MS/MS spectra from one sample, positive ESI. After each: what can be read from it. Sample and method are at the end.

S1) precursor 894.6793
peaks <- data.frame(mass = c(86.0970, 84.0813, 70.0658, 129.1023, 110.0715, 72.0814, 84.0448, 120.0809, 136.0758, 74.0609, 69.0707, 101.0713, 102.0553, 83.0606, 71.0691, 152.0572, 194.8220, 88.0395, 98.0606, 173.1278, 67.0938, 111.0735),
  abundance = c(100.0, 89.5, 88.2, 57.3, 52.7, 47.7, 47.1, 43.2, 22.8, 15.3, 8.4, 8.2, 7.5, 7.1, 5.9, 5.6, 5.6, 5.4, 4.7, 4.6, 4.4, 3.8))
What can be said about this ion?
Fragments with one fitting formula: 120.0809 C8H10N+, 110.0715 C5H8N3+, 102.0553 C4H8NO2+, 101.0713 C4H9N2O+, 88.0395 C3H6NO2+, 86.0970 C5H12N+, 84.0813 C5H10N+, 84.0448 C4H6NO+, 83.0606 C4H7N2+, 74.0609 C3H8NO+, 72.0814 C4H10N+, 70.0658 C4H8N+, 69.0707 C5H9+. Often a marker: 120.0809 (phenylalanine immonium), 110.0715 (histidine immonium), 86.0970 (leucine or isoleucine immonium); isomers are possible. Retention time: 6.2 min.

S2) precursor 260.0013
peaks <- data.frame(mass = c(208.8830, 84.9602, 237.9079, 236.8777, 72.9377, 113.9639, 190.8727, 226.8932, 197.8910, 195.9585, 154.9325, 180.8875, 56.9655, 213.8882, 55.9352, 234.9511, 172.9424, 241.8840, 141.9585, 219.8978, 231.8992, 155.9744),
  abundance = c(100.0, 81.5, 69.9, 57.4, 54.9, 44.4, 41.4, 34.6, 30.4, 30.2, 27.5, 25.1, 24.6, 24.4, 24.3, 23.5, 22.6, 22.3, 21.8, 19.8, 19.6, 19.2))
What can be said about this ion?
Likely inorganic or metal-containing ion. Retention time: 6.9 min.

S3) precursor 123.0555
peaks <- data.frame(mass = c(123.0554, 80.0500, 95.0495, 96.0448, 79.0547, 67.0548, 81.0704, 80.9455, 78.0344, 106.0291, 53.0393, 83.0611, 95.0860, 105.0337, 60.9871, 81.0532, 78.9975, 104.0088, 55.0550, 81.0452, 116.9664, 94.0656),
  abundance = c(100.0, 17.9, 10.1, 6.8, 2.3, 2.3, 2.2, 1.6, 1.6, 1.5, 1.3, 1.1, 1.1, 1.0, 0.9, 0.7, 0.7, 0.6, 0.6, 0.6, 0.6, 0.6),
  ann = c("C6H7N2O+ (precursor)", "C5H6N+ loss of HNCO", NA, "C5H6NO+ loss of HCN", NA, "C5H7+ loss of CN2O", NA, NA, "C5H4N+ loss of CH3NO", "C6H4NO+ loss of NH3", "C4H5+ loss of C2H2N2O", NA, NA, NA, NA, NA, NA, NA, NA, NA, NA, NA))
What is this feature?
Tentatively Nicotinamide, NC(=O)c1cccnc1 or a related isomer (C6H6N2O, [M+H]+). Class: Pyridines and derivatives. Retention time: 7.5 min.
Ranked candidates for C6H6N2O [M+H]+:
Nicotinamide, NC(=O)c1cccnc1: 0.41
not listed: 0.59

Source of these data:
Organism: Mus musculus
Acquired on: Q Exactive
Study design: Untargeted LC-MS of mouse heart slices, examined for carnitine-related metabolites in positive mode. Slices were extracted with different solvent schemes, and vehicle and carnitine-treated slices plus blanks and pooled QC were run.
Material: heart slices
Method: C8 column, positive mode, Q Exactive
Latitude and longitude as deposited: 35.19 N, 97.44 W
Extract: methanol-water (1:1)
Study: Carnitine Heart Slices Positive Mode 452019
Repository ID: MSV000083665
